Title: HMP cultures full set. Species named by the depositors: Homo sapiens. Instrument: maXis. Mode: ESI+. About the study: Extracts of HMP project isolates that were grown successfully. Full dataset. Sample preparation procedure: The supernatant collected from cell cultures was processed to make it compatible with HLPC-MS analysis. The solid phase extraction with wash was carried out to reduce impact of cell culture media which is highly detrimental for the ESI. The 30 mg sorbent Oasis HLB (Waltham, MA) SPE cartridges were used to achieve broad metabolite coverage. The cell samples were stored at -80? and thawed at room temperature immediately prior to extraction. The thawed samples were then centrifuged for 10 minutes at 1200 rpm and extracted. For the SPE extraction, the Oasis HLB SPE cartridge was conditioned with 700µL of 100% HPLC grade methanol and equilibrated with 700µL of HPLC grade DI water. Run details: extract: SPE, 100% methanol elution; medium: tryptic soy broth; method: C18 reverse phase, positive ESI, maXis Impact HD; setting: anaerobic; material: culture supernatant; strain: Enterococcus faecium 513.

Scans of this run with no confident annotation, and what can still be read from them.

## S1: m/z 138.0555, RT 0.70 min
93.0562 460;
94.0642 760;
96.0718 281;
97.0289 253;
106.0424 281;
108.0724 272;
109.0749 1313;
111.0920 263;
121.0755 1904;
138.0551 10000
The ion is C7H8NO2+.

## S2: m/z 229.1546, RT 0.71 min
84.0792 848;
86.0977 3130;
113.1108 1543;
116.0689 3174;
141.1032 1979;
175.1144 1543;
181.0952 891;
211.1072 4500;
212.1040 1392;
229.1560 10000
The ion is C11H21N2O3+. This scan alone may not settle the call.

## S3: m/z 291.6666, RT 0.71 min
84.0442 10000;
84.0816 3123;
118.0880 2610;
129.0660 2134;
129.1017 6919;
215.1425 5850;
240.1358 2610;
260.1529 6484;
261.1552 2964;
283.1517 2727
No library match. Formula: undetermined. By mass alone: 84.0816 C5H10N+, 84.0442 C4H6NO+.

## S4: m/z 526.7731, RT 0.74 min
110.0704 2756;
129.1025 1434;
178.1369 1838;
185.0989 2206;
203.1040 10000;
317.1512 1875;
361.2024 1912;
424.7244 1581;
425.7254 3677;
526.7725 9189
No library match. Formula: undetermined. By mass alone: 129.1025 C6H13N2O+.

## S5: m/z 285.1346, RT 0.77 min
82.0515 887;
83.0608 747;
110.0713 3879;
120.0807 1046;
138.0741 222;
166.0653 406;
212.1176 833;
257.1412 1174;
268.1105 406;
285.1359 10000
Tentatively CYCLO(-HIS-PHE), O=C1NC(Cc2cnc[nH]2)C(=O)NC1Cc1ccccc1 or a related isomer (C15H16N4O2, [M+H]+). Class: Carboxylic acids and derivatives. (p = 0.68).
Chance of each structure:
CYCLO(-HIS-PHE), O=C1NC(Cc2cnc[nH]2)C(=O)NC1Cc1ccccc1 as [M+H]+, p=0.68
Phe-his, NC(Cc1ccccc1)C(=O)NC(Cc1cnc[nH]1)C(=O)O as [M+H-H2O]+, p=0.09
other, p=0.23
Peak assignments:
285.1359 C15H17N4O2+ precursor
212.1176 C13H14N3+
166.0653 C12H8N+
120.0807 C8H10N+
110.0713 C5H8N3+
83.0608 C4H7N2+

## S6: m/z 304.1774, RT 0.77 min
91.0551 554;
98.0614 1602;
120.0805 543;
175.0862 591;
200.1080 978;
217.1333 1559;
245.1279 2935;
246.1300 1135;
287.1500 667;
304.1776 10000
Likely N=C(N)NCCCC1NC(=O)C(Cc2ccccc2)NC1=O or a close isomer (C15H21N5O2, [M+H]+). (p = 0.75).
Chance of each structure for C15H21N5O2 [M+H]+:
N=C(N)NCCCC1NC(=O)C(Cc2ccccc2)NC1=O, p=0.75
other, p=0.25
Peak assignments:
304.1776 C15H22N5O2+ precursor
287.1500 C15H19N4O2+
245.1279 C14H17N2O2+
217.1333 C13H17N2O+
175.0862 C10H11N2O+
120.0805 C8H10N+
91.0551 C7H7+

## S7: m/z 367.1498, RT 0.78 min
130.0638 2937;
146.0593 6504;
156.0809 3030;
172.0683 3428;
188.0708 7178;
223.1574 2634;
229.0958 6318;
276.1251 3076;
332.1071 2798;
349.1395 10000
Tentatively 1-beta-D-Glucopyranosyl-L-tryptophan, NC(Cc1cn(C2OC(CO)C(O)C(O)C2O)c2ccccc12)C(=O)O or a related isomer (C17H22N2O7, [M+H]+). (p = 0.65).
Chance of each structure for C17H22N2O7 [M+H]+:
1-beta-D-Glucopyranosyl-L-tryptophan, NC(Cc1cn(C2OC(CO)C(O)C(O)C2O)c2ccccc12)C(=O)O, p=0.16
Tryptophan 2-C-mannoside, NC(Cc1c(C2OC(CO)C(O)C(O)C2O)[nH]c2ccccc12)C(=O)O, p=0.04
other, p=0.80
Peak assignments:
349.1395 C17H21N2O6+
229.0958 C13H13N2O2+
223.1574 C13H21NO2+•
188.0708 C11H10NO2+
156.0809 C11H10N+
146.0593 C9H8NO+
130.0638 C9H8N+

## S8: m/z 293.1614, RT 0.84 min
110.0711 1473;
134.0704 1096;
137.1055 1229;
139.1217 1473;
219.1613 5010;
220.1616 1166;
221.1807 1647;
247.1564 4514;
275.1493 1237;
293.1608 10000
The ion is C14H21N4O3+.

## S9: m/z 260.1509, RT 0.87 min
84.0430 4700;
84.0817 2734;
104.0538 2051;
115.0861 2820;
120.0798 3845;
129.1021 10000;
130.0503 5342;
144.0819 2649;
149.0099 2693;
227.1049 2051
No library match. Formula: undetermined. By mass alone: 115.0861 C5H11N2O+, 84.0817 C5H10N+.

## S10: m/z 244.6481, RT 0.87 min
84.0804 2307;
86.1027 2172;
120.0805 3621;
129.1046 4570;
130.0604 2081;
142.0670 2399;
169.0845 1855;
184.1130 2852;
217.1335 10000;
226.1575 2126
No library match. Formula: undetermined.

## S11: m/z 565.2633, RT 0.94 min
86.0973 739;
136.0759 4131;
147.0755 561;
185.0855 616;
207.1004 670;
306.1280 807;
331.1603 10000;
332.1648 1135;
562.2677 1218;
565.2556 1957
C25H37N6O9+; most likely C25H36N6O9 as [M+H]+. No structure assigned. Class: Polypeptides. This scan alone may not settle the call. (p = 0.87).
Chance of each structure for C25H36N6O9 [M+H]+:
CC(N)C(=O)NC(Cc1ccc(O)cc1)C(=O)N1CCCC1C(=O)NC(CO)C(=O)NCC(=O)NC(C)C(=O)O (in silico), p=0.08
CC(NC(=O)CNC(=O)C(CO)NC(=O)C1CCCN1C(=O)C(C)NC(=O)C(N)Cc1ccc(O)cc1)C(=O)O (in silico), p=0.03
other, p=0.89
Peak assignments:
565.2556 C25H37N6O9+ precursor
331.1603 C13H23N4O6+
207.1004 C12H15O3+
147.0755 C5H11N2O3+
136.0759 C8H10NO+
86.0973 C5H12N+

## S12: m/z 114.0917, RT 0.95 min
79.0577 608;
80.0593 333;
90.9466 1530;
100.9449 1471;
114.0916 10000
Tentative composition C6H12NO+.

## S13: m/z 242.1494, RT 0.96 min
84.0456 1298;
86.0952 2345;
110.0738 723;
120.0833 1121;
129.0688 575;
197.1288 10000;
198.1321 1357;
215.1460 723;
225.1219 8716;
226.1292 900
C11H20N3O3+; most likely C11H19N3O3 as [M+H]+. No structure assigned. (p = 0.79).
Chance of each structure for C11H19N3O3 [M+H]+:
CC(C)CC1NC(=O)C(CCC(N)=O)NC1=O, p=0.51
3-(5-butan-2-yl-3,6-dioxopiperazin-2-yl)propanamide, CCC(C)C1NC(=O)C(CCC(N)=O)NC1=O (in silico), p=0.04
other, p=0.45
Peak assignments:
225.1219 C11H17N2O3+
197.1288 C10H17N2O2+
129.0688 C10H9+
86.0952 C5H12N+

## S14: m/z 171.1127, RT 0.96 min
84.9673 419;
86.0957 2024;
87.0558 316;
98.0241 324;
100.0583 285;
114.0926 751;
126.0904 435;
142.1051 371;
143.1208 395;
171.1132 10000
The ion is C8H15N2O2+.

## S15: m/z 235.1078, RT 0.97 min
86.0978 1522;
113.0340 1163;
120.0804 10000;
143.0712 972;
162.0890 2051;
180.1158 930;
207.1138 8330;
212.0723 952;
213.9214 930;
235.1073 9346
C12H15N2O3+; most likely C12H14N2O3 as [M+H]+. No structure assigned.
